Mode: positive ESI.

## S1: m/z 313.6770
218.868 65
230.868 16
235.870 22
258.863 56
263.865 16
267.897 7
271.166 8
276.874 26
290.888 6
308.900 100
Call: Likely inorganic or metal-containing ion. RT = 11.9 min

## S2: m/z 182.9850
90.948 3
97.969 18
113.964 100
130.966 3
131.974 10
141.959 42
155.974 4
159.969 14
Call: Likely inorganic or metal-containing ion. RT = 12.0 min

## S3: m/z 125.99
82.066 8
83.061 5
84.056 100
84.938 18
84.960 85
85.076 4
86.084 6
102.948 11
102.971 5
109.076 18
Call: Formula: undetermined. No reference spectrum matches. RT = 12.0 min

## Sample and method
Instrument: Q Exactive
Sample metadata: dose: 1 nM; run type: standard; method: Q Exactive; material: mixture of 137 standard compounds
Project: 137 Standarts QE No Background
